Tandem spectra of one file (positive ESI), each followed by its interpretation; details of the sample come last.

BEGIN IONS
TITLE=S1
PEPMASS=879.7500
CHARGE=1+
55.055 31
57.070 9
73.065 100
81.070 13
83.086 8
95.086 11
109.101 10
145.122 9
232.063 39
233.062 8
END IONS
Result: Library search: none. No confident formula. Small ions: 109.101 C8H13+, 95.086 C7H11+, 83.086 C6H11+, 81.070 C6H9+, 73.065 C4H9O+, 57.070 C4H9+, 55.055 C4H7+. It comes off at 6.9 min.

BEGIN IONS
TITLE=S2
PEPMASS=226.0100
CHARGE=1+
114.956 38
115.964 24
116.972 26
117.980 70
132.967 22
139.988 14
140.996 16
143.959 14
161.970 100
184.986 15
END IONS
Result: Reads as inorganic or metal-containing ion. It comes off at 6.9 min.

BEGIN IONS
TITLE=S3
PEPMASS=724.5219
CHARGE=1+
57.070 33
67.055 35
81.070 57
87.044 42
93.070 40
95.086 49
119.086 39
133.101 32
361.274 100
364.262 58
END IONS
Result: Tentatively the lipid PE O-34:2 (C39H76NO7P, [M+Na]+). This scan alone may not settle the call. It comes off at 7.0 min.
Peaks: 361.274 C23H37O3+; 119.086 C9H11+; 95.086 C7H11+; 93.070 C7H9+; 87.044 C4H7O2+; 81.070 C6H9+; 67.055 C5H7+; 57.070 C4H9+

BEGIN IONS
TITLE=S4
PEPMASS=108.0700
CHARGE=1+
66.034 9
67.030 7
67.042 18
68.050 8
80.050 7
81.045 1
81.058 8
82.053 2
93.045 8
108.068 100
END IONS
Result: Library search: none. No confident formula. Small ions: 93.045 C5H5N2+, 81.045 C4H5N2+, 80.050 C5H6N+, 68.050 C4H6N+, 67.030 C3H3N2+, 66.034 C4H4N+. It comes off at 6.9 min.

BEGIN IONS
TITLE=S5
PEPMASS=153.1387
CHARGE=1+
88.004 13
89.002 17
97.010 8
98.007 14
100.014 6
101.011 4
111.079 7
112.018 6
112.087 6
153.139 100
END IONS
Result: Composition C9H17N2+; not identified further. Another ion of the same compound would help confirm this. It comes off at 7.0 min.

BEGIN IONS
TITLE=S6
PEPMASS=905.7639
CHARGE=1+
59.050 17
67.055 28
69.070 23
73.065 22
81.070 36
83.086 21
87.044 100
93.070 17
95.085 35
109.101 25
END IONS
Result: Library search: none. No confident formula. Small ions: 109.101 C8H13+, 95.085 C7H11+, 93.070 C7H9+, 87.044 C4H7O2+, 83.086 C6H11+, 81.070 C6H9+, 73.065 C4H9O+, 69.070 C5H9+, 67.055 C5H7+, 59.050 C3H7O+. It comes off at 7.0 min.

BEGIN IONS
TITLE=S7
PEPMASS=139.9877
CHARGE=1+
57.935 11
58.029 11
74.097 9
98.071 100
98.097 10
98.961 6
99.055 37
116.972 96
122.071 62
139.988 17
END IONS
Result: Reads as inorganic or metal-containing ion. This scan alone may not settle the call. It comes off at 7.0 min.

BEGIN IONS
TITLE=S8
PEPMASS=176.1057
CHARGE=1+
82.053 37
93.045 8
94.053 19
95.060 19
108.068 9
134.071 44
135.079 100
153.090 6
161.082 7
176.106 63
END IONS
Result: Best ion formula, uncertain: C11H14NO+. The call may need more than this one scan. It comes off at 6.9 min.

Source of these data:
Source: Homo sapiens
MS platform: Q Exactive
Material: arm skin
Clinical group: healthy
Method: C18 positive ESI, Q Exactive
Extract: ethanol-water (9:1)
Study: Amerindians UrbanizationGradient
Repository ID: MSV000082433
